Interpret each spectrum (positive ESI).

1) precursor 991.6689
496.339(100%)
184.075(32%)
991.669(25%) = C48H101N2O14P2+ precursor
497.342(22%)
478.329(13%)
104.104(9%)
518.315(8%)
313.270(8%) = C19H37O3+
179.115(8%)
337.271(7%) = C21H37O3+
-> Composition C48H101N2O14P2+; not identified further. This scan alone may not settle the call. Estimated probability 0.96. tR 400 s.

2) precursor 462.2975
290.284(100%) = C20H36N+
308.293(65%) = C20H38NO+
444.286(20%) = C23H43NO5P+
291.291(14%)
95.087(14%)
180.169(12%)
388.263(12%)
462.292(11%) = C23H45NO6P+ precursor
309.294(11%)
121.100(9%) = C9H13+
-> Composition C23H45NO6P+; not identified further. This scan alone may not settle the call. Estimated probability 0.93. tR 401 s.

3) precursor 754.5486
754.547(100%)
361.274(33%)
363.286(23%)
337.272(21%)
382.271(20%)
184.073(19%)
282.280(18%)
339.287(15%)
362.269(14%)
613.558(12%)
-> Unassigned. tR 403 s.

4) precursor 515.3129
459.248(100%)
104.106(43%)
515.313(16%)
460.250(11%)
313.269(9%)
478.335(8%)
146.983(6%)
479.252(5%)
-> Mass differences fit C4H8 to 459.248. Low-mass fragments fit 104.106 C5H14NO+. tR 407 s.

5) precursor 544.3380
146.982(100%)
339.289(74%) = C21H39O3+
485.263(49%) = C25H42O7P+
184.072(48%)
544.335(20%) = C28H51NO7P+ precursor
340.292(16%)
459.250(8%) = C23H40O7P+
86.098(7%)
121.104(7%)
475.216(6%)
-> Ion formula probably C28H51NO7P+. Estimated probability 0.71. tR 409 s.

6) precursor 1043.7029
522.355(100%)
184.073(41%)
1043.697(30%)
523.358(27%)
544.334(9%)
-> Composition C52H105N2O14P2+; not identified further. Much of the strong signal is not assigned to this ion. tR 411 s.

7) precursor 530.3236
389.307(100%)
390.306(34%)
184.071(32%)
147.116(15%) = C11H15+
104.106(14%) = C5H14NO+
107.084(12%) = C8H11+
95.086(8%) = C7H11+
199.147(8%) = C15H19+
137.141(7%)
185.136(7%)
-> Composition C27H49NO7P+; not identified further. Class: Glycerophospholipids. Estimated probability 0.96. tR 414 s.

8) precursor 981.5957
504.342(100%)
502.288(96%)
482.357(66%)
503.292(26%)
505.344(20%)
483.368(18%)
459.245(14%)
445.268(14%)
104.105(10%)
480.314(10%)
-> A weak lead: LPE 18:1, C23H46NO7P, [2M+Na]+. Another ion of the same compound would help confirm this. Estimated probability 0.59. tR 414 s.

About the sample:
Species: Homo sapiens
Acquired on: maXis
Preparation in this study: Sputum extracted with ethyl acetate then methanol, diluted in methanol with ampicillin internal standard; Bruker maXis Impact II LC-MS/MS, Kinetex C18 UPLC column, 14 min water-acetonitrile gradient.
Material: sputum
Clinical group: cystic fibrosis
Extract: ethyl acetate and methanol
Method: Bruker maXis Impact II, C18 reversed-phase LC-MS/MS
Dataset: Longitudinal CF Sputum Samples
Tags: Cystic Fibrosis
